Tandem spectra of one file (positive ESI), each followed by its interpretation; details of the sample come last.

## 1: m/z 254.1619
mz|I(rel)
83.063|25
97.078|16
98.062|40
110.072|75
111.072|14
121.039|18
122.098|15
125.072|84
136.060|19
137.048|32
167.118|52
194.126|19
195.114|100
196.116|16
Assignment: Ion formula C11H20N5O2+; adduct and structure open. This scan alone may not settle the call. Retention 19 s.

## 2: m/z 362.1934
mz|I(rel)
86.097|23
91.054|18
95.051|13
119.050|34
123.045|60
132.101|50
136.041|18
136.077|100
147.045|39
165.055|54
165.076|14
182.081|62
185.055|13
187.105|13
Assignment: Best ion formula, uncertain: C20H28NO5+. Retention 30 s.
Peaks: 86.097 C5H12N+; 91.054 C7H7+; 119.050 C8H7O+; 123.045 C7H7O2+; 132.101 C6H14NO2+; 147.045 C9H7O2+; 165.055 C9H9O3+; 165.076 C6H13O5+; 182.081 C9H12NO3+

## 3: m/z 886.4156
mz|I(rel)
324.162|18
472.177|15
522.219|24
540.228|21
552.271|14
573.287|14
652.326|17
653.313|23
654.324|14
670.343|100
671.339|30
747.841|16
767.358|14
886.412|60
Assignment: Likely formula C37H59N9O16 ([M+H]+, ion C37H60N9O16+). This scan alone may not settle the call. Retention 188 s.

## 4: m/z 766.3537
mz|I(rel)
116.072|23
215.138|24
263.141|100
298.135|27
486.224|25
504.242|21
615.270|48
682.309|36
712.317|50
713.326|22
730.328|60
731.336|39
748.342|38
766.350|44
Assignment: Neutral losses: H2O to 748.342, 2 H2O to 730.328, 3 H2O to 712.317. Formula: undetermined. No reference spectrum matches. Retention 191 s.

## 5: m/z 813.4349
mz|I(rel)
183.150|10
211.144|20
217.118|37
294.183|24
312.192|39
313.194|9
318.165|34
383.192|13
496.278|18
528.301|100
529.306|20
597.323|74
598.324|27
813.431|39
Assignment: Likely formula C36H60N8O13 ([M+H]+, ion C36H61N8O13+). Retention 199 s.
Peaks: 183.150 C10H19N2O+; 211.144 C11H19N2O2+; 813.431 C36H61N8O13+ (precursor)

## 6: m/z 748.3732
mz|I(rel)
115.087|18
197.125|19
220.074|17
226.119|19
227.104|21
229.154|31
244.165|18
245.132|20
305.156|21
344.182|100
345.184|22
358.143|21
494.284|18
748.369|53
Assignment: Best ion formula, uncertain: C35H54N7O9S+. This scan alone may not settle the call. Retention 205 s.
Peaks: 115.087 C5H11N2O+; 197.125 C5H17N4O4+; 229.154 C11H21N2O3+; 244.165 C11H22N3O3+; 748.369 C35H54N7O9S+ (precursor)
Chance of each structure for C35H53N7O9S [M+H]+: CSCCC(NC(=O)C(N)CCC(=O)O)C(=O)N1CCCC1C(=O)NC(Cc1ccccc1)C(=O)N1CCCC1C(=O)NC(CCCCN)C(=O)O, p=0.40; not listed, p=0.60

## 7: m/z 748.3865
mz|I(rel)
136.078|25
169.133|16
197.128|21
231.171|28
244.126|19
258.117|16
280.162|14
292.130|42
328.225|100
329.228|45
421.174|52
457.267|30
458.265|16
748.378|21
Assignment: Likely formula C35H53N7O11 ([M+H]+, ion C35H54N7O11+). Likely class: Carboxylic acids and derivatives. Retention 218 s.
Peaks: 169.133 C9H17N2O+; 197.128 C10H17N2O2+; 231.171 C11H23N2O3+; 244.126 C5H18N5O6+; 280.162 C9H22N5O5+; 748.378 C35H54N7O11+ (precursor)
Chance of each structure for C35H53N7O11 [M+H]+: CC(C)CC(NC(=O)C(NC(=O)C1CCCN1C(=O)C(CCC(=O)O)NC(=O)C(CCC(N)=O)NC(=O)C(N)Cc1ccc(O)cc1)C(C)C)C(=O)O, p=0.51; not listed, p=0.49

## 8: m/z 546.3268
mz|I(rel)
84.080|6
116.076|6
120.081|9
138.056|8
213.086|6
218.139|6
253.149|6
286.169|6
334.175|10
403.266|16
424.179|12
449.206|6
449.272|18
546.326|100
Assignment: Low-mass fragments fit 138.056 C7H8NO2+, 120.081 C8H10N+, 84.080 C5H10N+. Formula: undetermined. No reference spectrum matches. Retention 219 s.

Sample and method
Species named by the depositors: Homo sapiens
Acquired on: maXis
Study design: Clinical bacterial isolates from cystic fibrosis patients were grown on Todd Hewitt agar and profiled by LC-MS. Runs include isolates of several species plus blanks and mixed controls.
Preparation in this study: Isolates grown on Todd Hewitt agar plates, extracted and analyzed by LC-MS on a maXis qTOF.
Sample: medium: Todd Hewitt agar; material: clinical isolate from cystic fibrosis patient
Data set: CF Strains Todd Hewitt Agar
